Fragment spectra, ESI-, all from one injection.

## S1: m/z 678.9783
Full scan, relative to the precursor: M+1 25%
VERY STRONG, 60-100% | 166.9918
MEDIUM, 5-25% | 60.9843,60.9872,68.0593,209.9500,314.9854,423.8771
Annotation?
Likely inorganic or metal-containing ion. This scan alone may not settle the call. Estimated probability 0.78. It comes off at 420 s.

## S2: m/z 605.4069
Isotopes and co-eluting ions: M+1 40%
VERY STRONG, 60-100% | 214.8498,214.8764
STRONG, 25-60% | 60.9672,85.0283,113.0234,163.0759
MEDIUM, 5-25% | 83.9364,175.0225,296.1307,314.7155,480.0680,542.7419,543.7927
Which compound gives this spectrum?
Ion formula probably C35H57O8-. Some main peaks are unassigned, so the spectrum may be mixed. It comes off at 435 s.

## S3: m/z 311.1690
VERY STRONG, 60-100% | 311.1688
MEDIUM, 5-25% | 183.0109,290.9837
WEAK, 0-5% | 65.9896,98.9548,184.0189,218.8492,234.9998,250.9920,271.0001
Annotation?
Ion C17H27O3S-, likely [M-H]- of C17H28O3S; structure open. It comes off at 446 s.

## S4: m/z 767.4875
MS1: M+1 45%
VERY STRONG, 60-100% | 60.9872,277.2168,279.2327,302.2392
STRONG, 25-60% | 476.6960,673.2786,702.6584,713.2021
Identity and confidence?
Ion C42H72O10P-, likely [M-H]- of C42H73O10P; structure open. Some main peaks are unassigned, so the spectrum may be mixed. It comes off at 441 s.

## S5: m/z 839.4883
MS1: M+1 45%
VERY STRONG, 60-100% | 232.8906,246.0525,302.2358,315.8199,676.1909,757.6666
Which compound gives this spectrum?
The ion is C48H72O10P-. This scan alone may not settle the call. Some main peaks are unassigned, so the spectrum may be mixed. It comes off at 415 s.

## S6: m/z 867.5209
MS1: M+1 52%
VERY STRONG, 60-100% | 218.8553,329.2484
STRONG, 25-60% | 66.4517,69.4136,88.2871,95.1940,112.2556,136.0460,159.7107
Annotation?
The ion is C50H76O10P-. This scan alone may not settle the call. Some main peaks are unassigned, so the spectrum may be mixed. It comes off at 466 s.

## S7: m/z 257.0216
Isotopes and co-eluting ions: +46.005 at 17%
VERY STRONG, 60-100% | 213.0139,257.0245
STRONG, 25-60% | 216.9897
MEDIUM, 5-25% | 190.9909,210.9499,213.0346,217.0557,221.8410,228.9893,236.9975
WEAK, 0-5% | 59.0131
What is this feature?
Probably not a sample metabolite as such: nickel adduct ion, NiC6H16N2O3Cl-. This scan alone may not settle the call. Estimated probability 0.71. It comes off at 446 s.

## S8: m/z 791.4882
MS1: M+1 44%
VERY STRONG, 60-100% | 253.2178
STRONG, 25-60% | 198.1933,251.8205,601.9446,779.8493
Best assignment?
Ion formula probably C44H72O10P-. It comes off at 441 s.

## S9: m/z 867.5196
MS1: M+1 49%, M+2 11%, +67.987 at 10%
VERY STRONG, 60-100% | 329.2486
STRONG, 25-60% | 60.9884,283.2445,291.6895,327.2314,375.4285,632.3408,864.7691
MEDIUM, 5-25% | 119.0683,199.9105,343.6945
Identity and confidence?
Ion formula probably C50H76O10P-. It comes off at 449 s.

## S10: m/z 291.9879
VERY STRONG, 60-100% | 228.0253 [C8H4F6N- loss of O2S],291.9875 [C8H4F6NO2S- (precursor)]
WEAK, 0-5% | 77.9643,179.8184,228.0510,257.1446,283.7368
What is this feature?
Ion C8H4F6NO2S-, likely [M-H]- of C8H5F6NO2S; structure open. Class: Benzene and substituted derivatives. Estimated probability 0.78. It comes off at 431 s.
Possible structures for C8H5F6NO2S [M-H]- (probability): 16% 3,5-bis(trifluoromethyl)benzenesulfonamide, NS(=O)(=O)c1cc(C(F)(F)F)cc(C(F)(F)F)c1; 6% 2,5-bis(trifluoromethyl)benzenesulfonamide, NS(=O)(=O)c1cc(C(F)(F)F)ccc1C(F)(F)F; 4% 2,4-bis(trifluoromethyl)benzenesulfonamide, NS(=O)(=O)c1ccc(C(F)(F)F)cc1C(F)(F)F; 74% none of these

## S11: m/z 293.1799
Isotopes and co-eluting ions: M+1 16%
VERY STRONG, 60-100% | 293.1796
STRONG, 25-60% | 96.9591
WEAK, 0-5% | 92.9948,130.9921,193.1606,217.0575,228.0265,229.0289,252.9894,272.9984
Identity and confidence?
Ion C14H29O4S-, likely [M-H]- of C14H30O4S; structure open. It comes off at 411 s.

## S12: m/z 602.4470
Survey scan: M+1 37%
VERY STRONG, 60-100% | 350.2369 [C17H36NO4S-]
STRONG, 25-60% | 214.8777
MEDIUM, 5-25% | 60.9669,91.1195,94.0774,101.0725,127.1062,130.0030,141.0297,214.8528,350.2808,602.4507 [C33H64NO6S- (precursor)]
Annotation?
Ion C33H64NO6S-, likely [M-H]- of C33H65NO6S; structure open. Class: Fatty Acyls. This scan alone may not settle the call. Estimated probability 0.87. It comes off at 465 s.

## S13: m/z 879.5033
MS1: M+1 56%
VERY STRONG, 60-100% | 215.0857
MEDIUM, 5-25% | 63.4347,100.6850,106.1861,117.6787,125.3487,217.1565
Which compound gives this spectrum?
Ion formula probably C47H76O13P-. This scan alone may not settle the call. Some main peaks are unassigned, so the spectrum may be mixed. It comes off at 463 s.

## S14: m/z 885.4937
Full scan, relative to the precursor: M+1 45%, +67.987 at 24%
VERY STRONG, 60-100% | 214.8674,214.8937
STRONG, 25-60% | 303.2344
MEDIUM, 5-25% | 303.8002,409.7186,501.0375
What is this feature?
Ion formula probably C47H75NaO12P-. Another ion of the same compound would help confirm this. Some main peaks are unassigned, so the spectrum may be mixed. It comes off at 465 s.

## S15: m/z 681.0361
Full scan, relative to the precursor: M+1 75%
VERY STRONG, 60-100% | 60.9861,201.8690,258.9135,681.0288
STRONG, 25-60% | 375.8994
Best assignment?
Likely inorganic or metal-containing ion. Estimated probability 0.65. It comes off at 447 s.

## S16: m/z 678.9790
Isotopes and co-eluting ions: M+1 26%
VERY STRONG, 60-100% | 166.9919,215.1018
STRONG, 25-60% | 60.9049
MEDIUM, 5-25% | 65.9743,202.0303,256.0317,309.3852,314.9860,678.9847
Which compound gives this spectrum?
Likely inorganic or metal-containing ion. This scan alone may not settle the call. Estimated probability 0.78. It comes off at 444 s.

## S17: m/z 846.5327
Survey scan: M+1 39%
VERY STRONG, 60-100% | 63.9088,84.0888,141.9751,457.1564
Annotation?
Ion formula probably C47H77NO10P-. This scan alone may not settle the call. It comes off at 466 s.

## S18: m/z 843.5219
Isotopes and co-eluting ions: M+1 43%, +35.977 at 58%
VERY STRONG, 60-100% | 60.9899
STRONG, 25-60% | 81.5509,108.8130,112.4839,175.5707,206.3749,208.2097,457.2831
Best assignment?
The ion is C48H76O10P-. This scan alone may not settle the call. Some main peaks are unassigned, so the spectrum may be mixed. It comes off at 465 s.

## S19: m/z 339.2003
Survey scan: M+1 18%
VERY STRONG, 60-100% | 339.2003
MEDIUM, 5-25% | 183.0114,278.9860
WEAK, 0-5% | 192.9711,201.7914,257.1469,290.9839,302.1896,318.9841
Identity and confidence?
Ion C19H31O3S-, likely [M-H]- of C19H32O3S; structure open. It comes off at 451 s.

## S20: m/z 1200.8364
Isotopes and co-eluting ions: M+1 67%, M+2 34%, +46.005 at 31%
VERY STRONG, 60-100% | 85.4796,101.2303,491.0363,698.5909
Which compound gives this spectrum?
Ion C62H110N11O12-, likely [M-H]- of C62H111N11O12; structure open. This scan alone may not settle the call. Estimated probability 0.76. It comes off at 410 s.

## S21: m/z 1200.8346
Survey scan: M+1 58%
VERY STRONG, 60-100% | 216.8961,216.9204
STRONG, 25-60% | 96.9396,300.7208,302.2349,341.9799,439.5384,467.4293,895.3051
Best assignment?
Ion formula probably C62H110N11O12-. Some main peaks are unassigned, so the spectrum may be mixed. It comes off at 442 s.

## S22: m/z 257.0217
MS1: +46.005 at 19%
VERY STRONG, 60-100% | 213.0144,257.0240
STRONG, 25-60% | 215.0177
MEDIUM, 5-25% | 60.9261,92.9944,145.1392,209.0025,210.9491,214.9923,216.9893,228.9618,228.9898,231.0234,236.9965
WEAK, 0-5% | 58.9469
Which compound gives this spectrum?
Probably not a sample metabolite as such: nickel adduct ion, NiC6H16N2O3Cl-. This scan alone may not settle the call. Estimated probability 0.71. It comes off at 425 s.

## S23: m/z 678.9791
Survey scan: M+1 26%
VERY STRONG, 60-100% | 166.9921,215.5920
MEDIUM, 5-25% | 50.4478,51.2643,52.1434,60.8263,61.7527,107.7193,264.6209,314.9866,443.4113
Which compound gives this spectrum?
Likely inorganic or metal-containing ion. This scan alone may not settle the call. Estimated probability 0.78. It comes off at 409 s.

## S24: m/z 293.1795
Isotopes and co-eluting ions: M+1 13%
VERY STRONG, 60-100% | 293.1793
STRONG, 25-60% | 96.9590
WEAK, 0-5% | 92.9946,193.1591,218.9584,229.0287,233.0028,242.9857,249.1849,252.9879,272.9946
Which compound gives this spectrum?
Ion C14H29O4S-, likely [M-H]- of C14H30O4S; structure open. It comes off at 433 s.

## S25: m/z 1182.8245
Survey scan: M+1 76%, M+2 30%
VERY STRONG, 60-100% | 1182.8213 [C62H108N11O11- (precursor)]
STRONG, 25-60% | 197.1286,660.3472,987.6989 [C51H91N10O9-],1095.0283
What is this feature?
Ion formula probably C62H108N11O11-. Another ion of the same compound would help confirm this. Estimated probability 0.79. It comes off at 442 s.

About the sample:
Species: Mus musculus
Acquired on: Thermo Q Exactive HF-X Orbitrap
Sample metadata: material: liver; extract: water/methanol/MTBE liquid-liquid partition; genotype: p53 K316P mutant; method: reversed phase C18 lipidomics, positive/negative switching; strain: C57BL/6J; experimental factor(s): p53 K316P m/m
Title: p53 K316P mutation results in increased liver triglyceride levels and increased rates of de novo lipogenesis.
